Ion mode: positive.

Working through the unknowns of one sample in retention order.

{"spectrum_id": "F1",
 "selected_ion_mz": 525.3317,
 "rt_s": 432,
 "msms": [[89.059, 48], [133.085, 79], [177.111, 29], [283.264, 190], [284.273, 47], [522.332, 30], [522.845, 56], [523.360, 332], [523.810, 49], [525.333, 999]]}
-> Low-mass fragments fit 89.059 C4H9O2+.

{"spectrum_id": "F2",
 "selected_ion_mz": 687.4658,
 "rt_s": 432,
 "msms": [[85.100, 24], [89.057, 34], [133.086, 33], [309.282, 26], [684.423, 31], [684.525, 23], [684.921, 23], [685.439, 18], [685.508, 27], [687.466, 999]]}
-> Low-mass fragments fit 133.086 C6H13O3+.

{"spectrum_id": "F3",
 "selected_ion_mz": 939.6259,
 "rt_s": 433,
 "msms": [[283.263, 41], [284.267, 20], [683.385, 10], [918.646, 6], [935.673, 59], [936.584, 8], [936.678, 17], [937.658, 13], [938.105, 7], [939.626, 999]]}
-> Tentative composition C46H92NaO17+. This scan alone may not settle the call.

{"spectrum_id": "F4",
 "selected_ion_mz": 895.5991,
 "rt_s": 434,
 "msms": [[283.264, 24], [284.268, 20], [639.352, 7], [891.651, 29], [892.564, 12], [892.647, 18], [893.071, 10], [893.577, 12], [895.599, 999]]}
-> Tentative composition C44H88NaO16+. This ion alone may not settle the call.

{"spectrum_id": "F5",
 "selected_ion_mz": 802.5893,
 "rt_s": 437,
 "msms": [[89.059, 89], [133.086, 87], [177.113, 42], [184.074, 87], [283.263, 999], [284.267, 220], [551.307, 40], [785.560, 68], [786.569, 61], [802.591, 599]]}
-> [M+NH4]+ of C40H80O14; probably CCCCCCCCCCCCCCCC(=O)OCCOCCOCCOCCOCCOCCOCCOCCOCCOCCOCCOCCO or a near isomer. Likely class: Fatty Acyls.
Candidates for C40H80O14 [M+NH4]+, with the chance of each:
- CCCCCCCCCCCCCCCC(=O)OCCOCCOCCOCCOCCOCCOCCOCCOCCOCCOCCOCCO 70%
- none of these 30%
Peaks:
- 89.059 C4H9O2+
- 133.086 C6H13O3+
- 283.263 C18H35O2+
- 785.560 C40H81O14+ loss of NH3
- 802.591 precursor

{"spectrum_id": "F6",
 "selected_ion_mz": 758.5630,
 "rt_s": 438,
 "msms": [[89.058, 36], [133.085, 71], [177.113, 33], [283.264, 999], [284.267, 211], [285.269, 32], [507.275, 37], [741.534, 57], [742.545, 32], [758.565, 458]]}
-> Tentative composition C38H80NO13+. This ion alone may not settle the call.
Peaks:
- 133.085 C6H13O3+
- 283.264 C18H35O2+
- 741.534 C38H77O13+ loss of NH3
- 758.565 precursor

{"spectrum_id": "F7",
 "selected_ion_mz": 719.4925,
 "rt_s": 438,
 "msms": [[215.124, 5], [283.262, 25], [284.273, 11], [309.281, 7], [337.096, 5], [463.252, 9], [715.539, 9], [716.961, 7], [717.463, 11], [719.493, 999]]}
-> Tentative composition C36H72NaO12+. This scan alone may not settle the call.

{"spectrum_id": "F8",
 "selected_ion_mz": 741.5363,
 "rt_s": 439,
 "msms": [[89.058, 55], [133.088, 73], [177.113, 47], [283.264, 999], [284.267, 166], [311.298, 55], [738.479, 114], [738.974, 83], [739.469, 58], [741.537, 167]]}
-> Tentatively CCCCCCCCCCCCCCCC(=O)OCCOCCOCCOCCOCCOCCOCCOCCOCCOCCOCCO or a related isomer (C38H76O13, [M+H]+). This scan alone may not settle the call.
Candidates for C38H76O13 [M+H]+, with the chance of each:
- CCCCCCCCCCCCCCCC(=O)OCCOCCOCCOCCOCCOCCOCCOCCOCCOCCOCCO 70%
- none of these 30%
Peaks:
- 177.113 C8H17O4+
- 283.264 C18H35O2+
- 741.537 precursor

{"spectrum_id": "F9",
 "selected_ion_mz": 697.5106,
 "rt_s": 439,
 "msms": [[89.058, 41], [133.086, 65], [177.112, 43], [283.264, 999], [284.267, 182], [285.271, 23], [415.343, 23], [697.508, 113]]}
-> Tentatively CCCCCCCCCCCCCCCC(=O)OCCOCCOCCOCCOCCOCCOCCOCCOCCOCCO or a related isomer (C36H72O12, [M+H]+). Likely class: Fatty Acyls.
Candidates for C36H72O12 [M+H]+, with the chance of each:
- CCCCCCCCCCCCCCCC(=O)OCCOCCOCCOCCOCCOCCOCCOCCOCCOCCO 64%
- none of these 36%
Peaks:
- 133.086 C6H13O3+
- 177.112 C8H17O4+
- 283.264 C18H35O2+
- 697.508 precursor

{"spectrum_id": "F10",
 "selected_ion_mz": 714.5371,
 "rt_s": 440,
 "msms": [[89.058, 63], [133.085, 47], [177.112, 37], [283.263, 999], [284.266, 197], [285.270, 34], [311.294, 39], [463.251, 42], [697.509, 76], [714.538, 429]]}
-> [M+NH4]+ of C36H72O12; probably CCCCCCCCCCCCCCCC(=O)OCCOCCOCCOCCOCCOCCOCCOCCOCCOCCO or a near isomer. Likely class: Fatty Acyls.
Candidates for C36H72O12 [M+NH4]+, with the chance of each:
- CCCCCCCCCCCCCCCC(=O)OCCOCCOCCOCCOCCOCCOCCOCCOCCOCCO 73%
- none of these 27%
Peaks:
- 133.085 C6H13O3+
- 283.263 C18H35O2+
- 697.509 C36H73O12+ loss of NH3
- 714.538 precursor

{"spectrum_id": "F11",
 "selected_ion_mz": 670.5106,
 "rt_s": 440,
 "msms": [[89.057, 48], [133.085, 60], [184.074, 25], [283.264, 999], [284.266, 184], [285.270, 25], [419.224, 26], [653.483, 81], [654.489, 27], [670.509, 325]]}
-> Tentative composition C34H72NO11+. This ion alone may not settle the call.
Peaks:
- 133.085 C6H13O3+
- 283.264 C18H35O2+
- 653.483 C34H69O11+ loss of NH3
- 670.509 precursor

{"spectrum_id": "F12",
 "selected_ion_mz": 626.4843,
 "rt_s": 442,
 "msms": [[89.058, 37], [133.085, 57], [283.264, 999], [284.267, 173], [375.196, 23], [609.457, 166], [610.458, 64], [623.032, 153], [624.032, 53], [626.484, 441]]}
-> [M+NH4]+ of C32H64O10; probably CCCCCCCCCCCCCCCC(=O)OCCOCCOCCOCCOCCOCCOCCOCCO or a near isomer. Likely class: Fatty Acyls.
Candidates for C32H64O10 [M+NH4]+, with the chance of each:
- CCCCCCCCCCCCCCCC(=O)OCCOCCOCCOCCOCCOCCOCCOCCO 70%
- none of these 30%
Peaks:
- 133.085 C6H13O3+
- 283.264 C18H35O2+
- 609.457 C32H65O10+ loss of NH3
- 626.484 precursor

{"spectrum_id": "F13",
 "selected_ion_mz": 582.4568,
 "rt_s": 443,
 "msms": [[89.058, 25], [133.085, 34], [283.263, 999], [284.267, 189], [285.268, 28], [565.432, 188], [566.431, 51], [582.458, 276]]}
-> [M+NH4]+ of C30H60O9; probably CCCCCCCCCCCCCCCC(=O)OCCOCCOCCOCCOCCOCCOCCO or a near isomer. Likely class: Fatty Acyls.
Candidates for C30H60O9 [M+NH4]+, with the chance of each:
- CCCCCCCCCCCCCCCC(=O)OCCOCCOCCOCCOCCOCCOCCO 75%
- none of these 25%
Peaks:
- 283.263 C18H35O2+
- 565.432 C30H61O9+ loss of NH3
- 582.458 precursor

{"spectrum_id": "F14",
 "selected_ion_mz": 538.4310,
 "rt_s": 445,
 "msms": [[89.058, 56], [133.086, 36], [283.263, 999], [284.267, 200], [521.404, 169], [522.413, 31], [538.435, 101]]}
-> [M+NH4]+ of C28H56O8; probably CCCCCCCCCCCCCCCC(=O)OCCOCCOCCOCCOCCOCCO or a near isomer. Likely class: Fatty Acyls.
Candidates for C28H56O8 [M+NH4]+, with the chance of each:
- CCCCCCCCCCCCCCCC(=O)OCCOCCOCCOCCOCCOCCO 72%
- none of these 28%
Peaks:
- 283.263 C18H35O2+
- 521.404 C28H57O8+ loss of NH3
- 538.435 precursor

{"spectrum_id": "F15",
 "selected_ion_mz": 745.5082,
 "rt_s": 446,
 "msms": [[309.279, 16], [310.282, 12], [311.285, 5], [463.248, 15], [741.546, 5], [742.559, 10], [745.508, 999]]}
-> Ion formula C38H74NaO12+; adduct and structure open. This scan alone may not settle the call.

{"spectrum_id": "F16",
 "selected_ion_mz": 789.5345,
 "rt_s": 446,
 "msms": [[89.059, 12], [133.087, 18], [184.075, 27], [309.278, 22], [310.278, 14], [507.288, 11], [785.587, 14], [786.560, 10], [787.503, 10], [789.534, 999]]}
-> Low-mass fragments fit 89.059 C4H9O2+.

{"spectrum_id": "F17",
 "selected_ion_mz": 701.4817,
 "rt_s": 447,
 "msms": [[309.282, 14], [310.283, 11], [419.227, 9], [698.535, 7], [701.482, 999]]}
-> Tentative composition C36H70NaO11+. This scan alone may not settle the call.

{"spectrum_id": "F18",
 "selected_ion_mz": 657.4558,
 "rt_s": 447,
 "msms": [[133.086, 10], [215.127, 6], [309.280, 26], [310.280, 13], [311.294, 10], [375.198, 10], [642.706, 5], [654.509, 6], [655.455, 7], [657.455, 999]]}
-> Tentatively CCCCCCCCC=CCCCCCCCC(=O)OCCOCCOCCOCCOCCOCCOCCOCCO or a related isomer (C34H66O10, [M+Na]+).
Candidates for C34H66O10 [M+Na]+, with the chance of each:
- CCCCCCCCC=CCCCCCCCC(=O)OCCOCCOCCOCCOCCOCCOCCOCCO 67%
- none of these 33%
Peaks:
- 215.127 C11H19O4+
- 309.280 C20H37O2+
- 311.294 C20H39O2+
- 375.198 C16H32NaO8+
- 657.455 precursor

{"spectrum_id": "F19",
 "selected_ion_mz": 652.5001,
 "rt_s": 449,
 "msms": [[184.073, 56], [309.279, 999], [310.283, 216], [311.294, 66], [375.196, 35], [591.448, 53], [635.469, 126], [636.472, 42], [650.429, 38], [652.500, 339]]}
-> Tentatively CCCCCCCCC=CCCCCCCCC(=O)OCCOCCOCCOCCOCCOCCOCCOCCO or a related isomer (C34H66O10, [M+NH4]+). Likely class: Fatty Acyls.
Candidates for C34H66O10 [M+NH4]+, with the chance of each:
- CCCCCCCCC=CCCCCCCCC(=O)OCCOCCOCCOCCOCCOCCOCCOCCO 58%
- none of these 42%
Peaks:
- 309.279 C20H37O2+
- 311.294 C20H39O2+
- 591.448 C32H63O9+ loss of C2H7NO
- 652.500 precursor

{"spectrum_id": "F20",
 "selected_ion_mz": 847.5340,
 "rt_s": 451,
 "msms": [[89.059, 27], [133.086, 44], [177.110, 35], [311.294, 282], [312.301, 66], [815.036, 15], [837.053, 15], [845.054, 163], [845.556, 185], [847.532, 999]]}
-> Low-mass fragments fit 133.086 C6H13O3+, 89.059 C4H9O2+.

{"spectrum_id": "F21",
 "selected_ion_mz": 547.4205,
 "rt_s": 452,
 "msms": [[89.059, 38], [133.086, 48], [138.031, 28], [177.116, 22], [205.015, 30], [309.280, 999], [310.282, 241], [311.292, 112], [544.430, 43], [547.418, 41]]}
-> Tentatively CCCCCCCCC=CCCCCCCCC(=O)OCCOCCOCCOCCOCCOCCO or a related isomer (C30H58O8, [M+H]+). Likely class: Fatty Acyls.
Candidates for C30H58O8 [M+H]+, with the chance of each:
- CCCCCCCCC=CCCCCCCCC(=O)OCCOCCOCCOCCOCCOCCO 54%
- none of these 46%
Peaks:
- 309.280 C20H37O2+
- 547.418 precursor

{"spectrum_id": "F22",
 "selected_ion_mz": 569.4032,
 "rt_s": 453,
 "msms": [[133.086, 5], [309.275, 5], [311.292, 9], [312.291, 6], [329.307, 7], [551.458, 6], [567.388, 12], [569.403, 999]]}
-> Tentative composition C30H58NaO8+. This scan alone may not settle the call.

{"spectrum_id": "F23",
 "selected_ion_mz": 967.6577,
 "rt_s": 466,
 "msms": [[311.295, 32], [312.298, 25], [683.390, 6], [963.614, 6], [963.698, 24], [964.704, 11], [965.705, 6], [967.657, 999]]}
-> Tentative composition C48H96NaO17+. This ion alone may not settle the call.

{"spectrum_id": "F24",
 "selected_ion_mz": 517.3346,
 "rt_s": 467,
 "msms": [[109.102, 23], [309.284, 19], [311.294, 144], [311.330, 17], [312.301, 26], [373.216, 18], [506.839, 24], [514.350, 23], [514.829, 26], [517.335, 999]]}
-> Tentative composition C27H49O9+. This scan alone may not settle the call.
Peaks:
- 109.102 C8H13+
- 311.294 C20H39O2+
- 311.330 C21H43O+
- 517.335 precursor

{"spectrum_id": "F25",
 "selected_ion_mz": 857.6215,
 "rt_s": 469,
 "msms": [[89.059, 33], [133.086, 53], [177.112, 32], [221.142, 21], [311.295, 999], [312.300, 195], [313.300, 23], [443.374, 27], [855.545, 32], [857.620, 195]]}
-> Likely formula C44H88O15 ([M+H]+, ion C44H89O15+).
Candidates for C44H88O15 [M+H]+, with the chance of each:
- CCCCCCCCCCCCCCCCCC(=O)OCCOCCOCCOCCOCCOCCOCCOCCOCCOCCOCCOCCOCCO (in silico) 18%
- none of these 82%
Peaks:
- 133.086 C6H13O3+
- 311.295 C20H39O2+
- 857.620 precursor

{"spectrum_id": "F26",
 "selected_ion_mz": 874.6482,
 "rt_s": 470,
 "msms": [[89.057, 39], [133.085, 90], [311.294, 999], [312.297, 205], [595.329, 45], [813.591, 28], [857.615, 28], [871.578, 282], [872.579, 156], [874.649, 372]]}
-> Tentative composition C44H92NO15+.
Candidates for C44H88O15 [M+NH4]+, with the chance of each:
- CCCCCCCCCCCCCCCCCC(=O)OCCOCCOCCOCCOCCOCCOCCOCCOCCOCCOCCOCCOCCO (in silico) 19%
- none of these 81%
Peaks:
- 133.085 C6H13O3+
- 311.294 C20H39O2+
- 874.649 precursor

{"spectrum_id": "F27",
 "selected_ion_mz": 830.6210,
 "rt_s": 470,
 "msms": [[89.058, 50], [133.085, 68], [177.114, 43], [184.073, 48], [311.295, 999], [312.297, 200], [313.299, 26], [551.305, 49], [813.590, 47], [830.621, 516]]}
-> Tentatively CCCCCCCCCCCCCCCCCC(=O)OCCOCCOCCOCCOCCOCCOCCOCCOCCOCCOCCOCCO or a related isomer (C42H84O14, [M+NH4]+). This scan alone may not settle the call.
Candidates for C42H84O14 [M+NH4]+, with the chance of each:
- CCCCCCCCCCCCCCCCCC(=O)OCCOCCOCCOCCOCCOCCOCCOCCOCCOCCOCCOCCO 62%
- none of these 38%
Peaks:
- 133.085 C6H13O3+
- 311.295 C20H39O2+
- 813.590 C42H85O14+ loss of NH3
- 830.621 precursor

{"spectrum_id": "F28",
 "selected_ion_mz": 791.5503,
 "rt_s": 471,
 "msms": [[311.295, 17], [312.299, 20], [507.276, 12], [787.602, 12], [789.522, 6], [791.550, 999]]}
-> Tentative composition C40H80NaO13+. This ion alone may not settle the call.

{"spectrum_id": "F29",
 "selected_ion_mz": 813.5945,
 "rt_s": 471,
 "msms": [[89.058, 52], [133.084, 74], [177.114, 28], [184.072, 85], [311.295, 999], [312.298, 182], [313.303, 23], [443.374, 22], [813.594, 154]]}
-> Tentatively CCCCCCCCCCCCCCCCCC(=O)OCCOCCOCCOCCOCCOCCOCCOCCOCCOCCOCCOCCO or a related isomer (C42H84O14, [M+H]+). This scan alone may not settle the call.
Candidates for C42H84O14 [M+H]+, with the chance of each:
- CCCCCCCCCCCCCCCCCC(=O)OCCOCCOCCOCCOCCOCCOCCOCCOCCOCCOCCOCCO 54%
- CCCCCCCCC(CCCCCCCC)C(=O)OCCOCCOCCOCCOCCOCCOCCOCCOCCOCCOCCOCCO 3%
- none of these 43%
Peaks:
- 311.295 C20H39O2+
- 813.594 precursor

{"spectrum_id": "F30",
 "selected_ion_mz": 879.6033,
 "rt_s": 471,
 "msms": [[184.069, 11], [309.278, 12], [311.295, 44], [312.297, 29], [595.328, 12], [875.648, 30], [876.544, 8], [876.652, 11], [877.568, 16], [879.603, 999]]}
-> Tentative composition C44H88NaO15+. This ion alone may not settle the call.
